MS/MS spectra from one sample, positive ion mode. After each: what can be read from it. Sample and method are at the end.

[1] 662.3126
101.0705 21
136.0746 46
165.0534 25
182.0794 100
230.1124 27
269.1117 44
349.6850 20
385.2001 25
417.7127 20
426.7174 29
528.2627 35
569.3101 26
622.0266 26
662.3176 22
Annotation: Ion C30H44N7O10+, likely [M+H]+ of C30H43N7O10; structure open. Likely class: Polypeptides. This scan alone may not settle the call. Retention time: 165 s.
Annotated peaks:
  662.3176: C30H44N7O10+ precursor
  569.3101: C29H41N6O6+ (CH3NO4 lost)
  136.0746: C8H10NO+
  101.0705: C4H9N2O+
Candidates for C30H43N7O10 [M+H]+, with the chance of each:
  CC(C)CC(NC(=O)C(NC(=O)C(CCC(=O)O)NC(=O)C(N)Cc1cnc[nH]1)C(C)O)C(=O)NC(Cc1ccc(O)cc1)C(=O)O (in silico) 12%
  something else 88%

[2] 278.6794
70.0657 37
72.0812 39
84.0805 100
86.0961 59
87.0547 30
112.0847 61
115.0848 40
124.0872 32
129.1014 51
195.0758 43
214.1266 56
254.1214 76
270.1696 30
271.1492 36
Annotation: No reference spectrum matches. No confident formula. By mass alone: 72.0812 C4H10N+, 70.0657 C4H8N+. Often a marker: 70.0657 (proline immonium); isomers are possible. Retention time: 173 s.

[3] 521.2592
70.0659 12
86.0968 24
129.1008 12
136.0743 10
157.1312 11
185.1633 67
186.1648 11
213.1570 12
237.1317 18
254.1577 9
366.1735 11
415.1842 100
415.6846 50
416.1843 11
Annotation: Ion C25H37N4O8+, likely [M+H]+ of C25H36N4O8; structure open. Likely class: Polypeptides. This scan alone may not settle the call. Retention time: 172 s.
Annotated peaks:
  254.1577: C10H24NO6+
  213.1570: C11H21N2O2+
  185.1633: C10H21N2O+
  136.0743: C8H10NO+
  86.0968: C5H12N+
  70.0659: C4H8N+
Candidates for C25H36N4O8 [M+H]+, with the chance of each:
  CCC(C)C(NC(=O)C1CCCN1)C(=O)NC(Cc1ccc(O)cc1)C(=O)NC(CCC(=O)O)C(=O)O (in silico) 13%
  CC(C)CC(NC(=O)C1CCCN1)C(=O)NC(Cc1ccc(O)cc1)C(=O)NC(CCC(=O)O)C(=O)O (in silico) 7%
  something else 80%

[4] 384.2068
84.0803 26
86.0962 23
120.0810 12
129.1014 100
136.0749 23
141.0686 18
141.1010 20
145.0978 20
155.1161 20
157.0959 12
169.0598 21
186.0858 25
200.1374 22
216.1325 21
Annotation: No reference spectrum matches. No confident formula. By mass alone: 86.0962 C5H12N+, 84.0803 C5H10N+. Often a marker: 86.0962 (leucine or isoleucine immonium), 84.0803 (lysine or pipecolate immonium); isomers are possible. Retention time: 158 s.

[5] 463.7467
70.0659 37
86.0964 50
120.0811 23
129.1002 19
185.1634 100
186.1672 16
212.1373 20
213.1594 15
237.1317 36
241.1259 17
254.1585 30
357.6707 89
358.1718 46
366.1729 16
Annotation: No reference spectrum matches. No confident formula. By mass alone: 86.0964 C5H12N+, 70.0659 C4H8N+. Often a marker: 86.0964 (leucine or isoleucine immonium), 70.0659 (proline immonium); isomers are possible. Retention time: 171 s.

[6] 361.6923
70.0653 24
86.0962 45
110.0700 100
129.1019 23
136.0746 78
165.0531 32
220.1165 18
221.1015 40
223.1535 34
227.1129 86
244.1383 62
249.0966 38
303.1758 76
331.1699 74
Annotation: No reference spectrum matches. No confident formula. By mass alone: 86.0962 C5H12N+, 70.0653 C4H8N+. Often a marker: 86.0962 (leucine or isoleucine immonium), 70.0653 (proline immonium); isomers are possible. Retention time: 168 s.

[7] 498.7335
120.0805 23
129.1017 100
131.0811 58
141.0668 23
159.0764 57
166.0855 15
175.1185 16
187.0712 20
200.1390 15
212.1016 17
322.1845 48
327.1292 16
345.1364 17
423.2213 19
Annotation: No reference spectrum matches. No confident formula. Retention time: 157 s.

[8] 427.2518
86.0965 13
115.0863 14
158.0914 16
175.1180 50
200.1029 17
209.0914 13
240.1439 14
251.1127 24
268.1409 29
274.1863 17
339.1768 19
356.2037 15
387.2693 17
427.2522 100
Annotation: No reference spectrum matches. No confident formula. By mass alone: 115.0863 C5H11N2O+, 86.0965 C5H12N+. Often a marker: 86.0965 (leucine or isoleucine immonium); isomers are possible. Retention time: 158 s.

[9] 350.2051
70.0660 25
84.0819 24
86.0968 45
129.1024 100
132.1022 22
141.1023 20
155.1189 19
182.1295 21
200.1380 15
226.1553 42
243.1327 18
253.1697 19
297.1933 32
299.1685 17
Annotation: Tentative composition C16H29N3NaO4+. This ion alone may not settle the call. Retention time: 148 s.
Annotated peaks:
  182.1295: C9H16N3O+
  155.1189: C8H15N2O+
  141.1023: C7H13N2O+
  132.1022: C6H14NO2+
  86.0968: C5H12N+
  84.0819: C5H10N+
  70.0660: C4H8N+

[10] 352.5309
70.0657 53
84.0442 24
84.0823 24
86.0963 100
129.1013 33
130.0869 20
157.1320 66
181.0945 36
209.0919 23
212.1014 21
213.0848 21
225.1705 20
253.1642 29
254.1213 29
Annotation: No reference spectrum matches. No confident formula. By mass alone: 86.0963 C5H12N+, 84.0823 C5H10N+, 70.0657 C4H8N+. Often a marker: 86.0963 (leucine or isoleucine immonium), 84.0823 (lysine or pipecolate immonium), 70.0657 (proline immonium); isomers are possible. Retention time: 164 s.

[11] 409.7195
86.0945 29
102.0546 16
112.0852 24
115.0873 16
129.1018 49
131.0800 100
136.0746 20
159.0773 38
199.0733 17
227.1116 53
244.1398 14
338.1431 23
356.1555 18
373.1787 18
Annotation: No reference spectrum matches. No confident formula. By mass alone: 115.0873 C5H11N2O+, 102.0546 C4H8NO2+, 86.0945 C5H12N+. Often a marker: 86.0945 (leucine or isoleucine immonium); isomers are possible. Retention time: 160 s.

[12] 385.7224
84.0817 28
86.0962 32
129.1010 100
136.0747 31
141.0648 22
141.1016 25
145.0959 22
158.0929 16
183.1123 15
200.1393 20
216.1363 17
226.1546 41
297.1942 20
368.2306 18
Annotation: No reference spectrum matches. No confident formula. By mass alone: 86.0962 C5H12N+, 84.0817 C5H10N+. Often a marker: 86.0962 (leucine or isoleucine immonium), 84.0817 (lysine or pipecolate immonium); isomers are possible. Retention time: 157 s.

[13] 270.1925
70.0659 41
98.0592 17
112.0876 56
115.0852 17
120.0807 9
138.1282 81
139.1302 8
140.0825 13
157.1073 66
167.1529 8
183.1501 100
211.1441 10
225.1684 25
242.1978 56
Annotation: Tentative composition C12H24N5O2+. Retention time: 142 s.
Annotated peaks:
  242.1978: C11H24N5O+ (CO lost)
  225.1684: C11H21N4O+ (CH3NO lost)
  211.1441: C11H19N2O2+ (CH5N3 lost)
  183.1501: C10H19N2O+ (C2H5N3O lost)
  167.1529: C10H19N2+
  157.1073: C6H13N4O+
  140.0825: C6H10N3O+
  138.1282: C9H16N+
  115.0852: C5H11N2O+
  112.0876: C5H10N3+
  98.0592: C5H8NO+
  70.0659: C4H8N+
Candidates, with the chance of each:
  cyclo(L-Leu-Arg), CC(C)CC1NC(=O)C(CCCNC(=N)N)NC1=O as [M+H]+ 8%
  CCC(C)C(NC(=O)C(N)CCCN=C(N)N)C(=O)O as [M+H-H2O]+ 5%
  something else 87%

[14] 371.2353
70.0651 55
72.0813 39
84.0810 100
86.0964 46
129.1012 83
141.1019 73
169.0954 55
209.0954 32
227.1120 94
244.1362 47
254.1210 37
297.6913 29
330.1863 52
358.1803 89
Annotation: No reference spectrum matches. No confident formula. By mass alone: 86.0964 C5H12N+, 84.0810 C5H10N+, 72.0813 C4H10N+, 70.0651 C4H8N+. Often a marker: 86.0964 (leucine or isoleucine immonium), 84.0810 (lysine or pipecolate immonium), 70.0651 (proline immonium); isomers are possible. Retention time: 171 s.

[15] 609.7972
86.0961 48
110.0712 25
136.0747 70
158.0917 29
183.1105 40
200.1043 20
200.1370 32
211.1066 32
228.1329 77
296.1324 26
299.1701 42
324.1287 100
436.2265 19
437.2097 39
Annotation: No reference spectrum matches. No confident formula. By mass alone: 86.0961 C5H12N+. Often a marker: 86.0961 (leucine or isoleucine immonium); isomers are possible. Retention time: 170 s.

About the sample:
Source given for the study: food metagenome
Instrument: maXis
Preparation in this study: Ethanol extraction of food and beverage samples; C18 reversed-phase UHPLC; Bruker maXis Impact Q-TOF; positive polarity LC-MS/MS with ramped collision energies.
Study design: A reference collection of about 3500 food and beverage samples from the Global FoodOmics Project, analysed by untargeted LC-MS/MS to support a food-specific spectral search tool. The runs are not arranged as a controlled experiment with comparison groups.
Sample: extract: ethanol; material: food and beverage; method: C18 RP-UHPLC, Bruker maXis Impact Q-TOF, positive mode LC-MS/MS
Project: Global Foodomics dataset 3500
Tags: food
